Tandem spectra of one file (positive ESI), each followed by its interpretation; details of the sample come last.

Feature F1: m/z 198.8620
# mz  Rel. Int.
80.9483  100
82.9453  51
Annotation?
Likely inorganic or metal-containing ion. This scan alone may not settle the call. (p = 0.78).

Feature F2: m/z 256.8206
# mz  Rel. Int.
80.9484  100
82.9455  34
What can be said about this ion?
Likely inorganic or metal-containing ion. (p = 0.80).

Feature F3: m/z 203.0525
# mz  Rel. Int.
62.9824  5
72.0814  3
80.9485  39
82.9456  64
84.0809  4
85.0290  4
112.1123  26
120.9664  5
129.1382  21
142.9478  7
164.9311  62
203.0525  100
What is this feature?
Likely inorganic or metal-containing ion. (p = 0.80).

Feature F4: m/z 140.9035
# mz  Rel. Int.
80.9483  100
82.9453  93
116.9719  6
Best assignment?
Likely inorganic or metal-containing ion. (p = 0.80).

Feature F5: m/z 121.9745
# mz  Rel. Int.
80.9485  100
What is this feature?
Likely inorganic or metal-containing ion. (p = 0.80).

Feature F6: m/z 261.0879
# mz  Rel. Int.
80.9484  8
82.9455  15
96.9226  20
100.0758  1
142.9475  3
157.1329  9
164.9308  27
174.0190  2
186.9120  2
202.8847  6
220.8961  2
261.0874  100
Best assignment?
Ion formula C8H18N2NaO4S+; adduct and structure open. This ion alone may not settle the call.

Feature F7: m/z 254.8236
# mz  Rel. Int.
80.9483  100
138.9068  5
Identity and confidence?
Probably not a sample metabolite as such: salt cluster ion, Cl4Na5+. (p = 0.97).

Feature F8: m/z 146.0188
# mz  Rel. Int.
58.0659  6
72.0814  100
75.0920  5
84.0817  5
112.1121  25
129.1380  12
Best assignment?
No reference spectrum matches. No formula scored well.

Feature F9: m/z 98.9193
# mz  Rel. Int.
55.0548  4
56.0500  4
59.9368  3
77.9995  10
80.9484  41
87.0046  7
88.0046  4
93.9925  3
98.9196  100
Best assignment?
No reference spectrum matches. No formula scored well.

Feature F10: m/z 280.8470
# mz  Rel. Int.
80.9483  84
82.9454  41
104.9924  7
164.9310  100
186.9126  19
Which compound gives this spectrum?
Likely inorganic or metal-containing ion. (p = 0.80).

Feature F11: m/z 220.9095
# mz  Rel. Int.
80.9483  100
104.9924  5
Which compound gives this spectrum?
Probably not a sample metabolite as such: salt cluster ion, C2H3O2Cl2Na4+. (p = 0.97).

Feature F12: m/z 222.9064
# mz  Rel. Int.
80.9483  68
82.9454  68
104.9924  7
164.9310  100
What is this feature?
Likely inorganic or metal-containing ion. (p = 0.80).

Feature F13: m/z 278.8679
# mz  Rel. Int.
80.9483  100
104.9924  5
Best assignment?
Likely inorganic or metal-containing ion. (p = 0.80).

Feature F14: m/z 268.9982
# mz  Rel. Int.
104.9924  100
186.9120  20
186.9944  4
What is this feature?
Probably not a sample metabolite as such: salt cluster ion, C6H9O6Na4+. (p = 0.97).

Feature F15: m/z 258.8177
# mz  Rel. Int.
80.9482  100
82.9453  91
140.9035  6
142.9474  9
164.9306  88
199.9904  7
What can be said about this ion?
Likely inorganic or metal-containing ion. (p = 0.80).

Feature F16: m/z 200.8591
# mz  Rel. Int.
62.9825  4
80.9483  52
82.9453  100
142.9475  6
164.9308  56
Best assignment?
Likely inorganic or metal-containing ion. (p = 0.80).

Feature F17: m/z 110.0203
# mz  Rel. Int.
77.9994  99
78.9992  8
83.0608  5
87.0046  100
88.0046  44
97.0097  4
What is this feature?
Probably not a sample metabolite as such: magnesium adduct ion, MgC2H4N3O+. This scan alone may not settle the call. (p = 0.89).

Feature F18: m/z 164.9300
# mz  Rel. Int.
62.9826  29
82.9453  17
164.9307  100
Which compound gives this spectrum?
Likely inorganic or metal-containing ion. This scan alone may not settle the call. (p = 0.78).

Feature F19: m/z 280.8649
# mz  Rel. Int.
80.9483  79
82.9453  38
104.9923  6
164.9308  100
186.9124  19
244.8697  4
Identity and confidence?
Likely inorganic or metal-containing ion. (p = 0.80).

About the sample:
Study organism: Rattus norvegicus
Acquired on: Thermo Q Exactive HF-X Orbitrap
Method: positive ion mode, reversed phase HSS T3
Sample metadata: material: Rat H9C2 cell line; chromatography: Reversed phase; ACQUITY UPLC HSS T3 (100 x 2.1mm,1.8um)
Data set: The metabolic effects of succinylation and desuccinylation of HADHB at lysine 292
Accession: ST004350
